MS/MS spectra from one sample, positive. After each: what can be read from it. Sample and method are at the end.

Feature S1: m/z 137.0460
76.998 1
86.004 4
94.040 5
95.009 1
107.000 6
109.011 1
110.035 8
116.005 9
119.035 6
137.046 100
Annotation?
Ion C5H5N4O+, likely [M+H]+ of C5H4N4O; structure open. Retention 236 s.

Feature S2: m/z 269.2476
55.055 28 C4H7+
57.070 100 C4H9+
58.073 29
67.054 47 C5H7+
68.058 11
69.070 72 C5H9+
71.086 51 C5H11+
72.089 23
79.054 24 C6H7+
81.070 92 C6H9+
82.073 16
83.086 24 C6H11+
85.101 18 C6H13+
91.054 12 C7H7+
93.070 88 C7H9+
95.085 94 C7H11+
96.089 26
97.101 11 C7H13+
105.070 22 C8H9+
107.085 51 C8H11+
109.101 38 C8H13+
119.085 39 C9H11+
121.101 41 C9H13+
131.085 11
133.101 27 C10H13+
143.085 12
145.101 22
147.117 14 C11H15+
157.101 25
159.117 17
171.117 15
173.132 12
175.148 11
185.133 13
199.148 18
213.164 15
Identity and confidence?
Best ion formula, uncertain: C17H33O2+. Retention 119 s.

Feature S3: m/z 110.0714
56.050 5 C3H6N+ (loss of C2H2N2)
83.060 59 C4H7N2+ (loss of HCN)
87.004 5
88.004 24
93.045 44 C5H5N2+ (loss of NH3)
97.009 9
110.071 100 C5H8N3+ (precursor)
What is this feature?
Ion C5H8N3+, likely [M+H]+ of C5H7N3; structure open. Retention 1141 s.
Possible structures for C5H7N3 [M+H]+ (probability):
0.06 2-(1H-imidazol-5-yl)ethenamine, NC=Cc1cnc[nH]1
0.04 3,4-diaminopyridine, N=c1cc[nH]cc1N
0.90 not listed

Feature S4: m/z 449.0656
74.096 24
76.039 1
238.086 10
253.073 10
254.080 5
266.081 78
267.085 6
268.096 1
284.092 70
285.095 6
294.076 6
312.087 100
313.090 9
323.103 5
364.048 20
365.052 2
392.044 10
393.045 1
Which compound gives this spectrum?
Formula candidates: C19H17N2O9S+, score 0.62. If right, neutral C19H16N2O9S, [M+H]+. If C19H17N2O9S+: assigned ions: 392.044 C17H14NO8S+, 364.048 C16H14NO7S+, 323.103 C18H15N2O4+, 312.087 C17H14NO5+, 294.076 C17H12NO4+, 284.092 C16H14NO4+, 266.081 C16H12NO3+, 254.080 C15H12NO3+, 238.086 C15H12NO2+. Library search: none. Retention 133 s.

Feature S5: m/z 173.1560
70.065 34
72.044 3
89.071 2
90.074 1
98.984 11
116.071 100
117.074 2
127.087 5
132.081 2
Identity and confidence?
No formula scored well. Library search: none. Retention 579 s.

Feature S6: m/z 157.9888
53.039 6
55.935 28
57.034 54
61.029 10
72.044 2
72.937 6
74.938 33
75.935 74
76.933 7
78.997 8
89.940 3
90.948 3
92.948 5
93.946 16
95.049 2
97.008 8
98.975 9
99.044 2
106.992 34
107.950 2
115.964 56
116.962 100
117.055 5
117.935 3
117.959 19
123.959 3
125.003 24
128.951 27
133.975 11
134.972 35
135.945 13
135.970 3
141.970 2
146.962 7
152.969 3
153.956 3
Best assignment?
Reads as inorganic or metal-containing ion. Retention 1629 s.

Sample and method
Sample origin: Mus musculus
Study design: Study of how hypoxia-inducible factor 1 mediated protection against oxygen-induced retinopathy in newborn mice involves serine and 1-carbon metabolism. Untargeted metabolite profiling compares mice given a hypoxia mimetic with controls, in plasma and retina.
Preparation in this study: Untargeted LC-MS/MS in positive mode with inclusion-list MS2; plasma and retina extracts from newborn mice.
Method: positive mode LC-MS/MS
Data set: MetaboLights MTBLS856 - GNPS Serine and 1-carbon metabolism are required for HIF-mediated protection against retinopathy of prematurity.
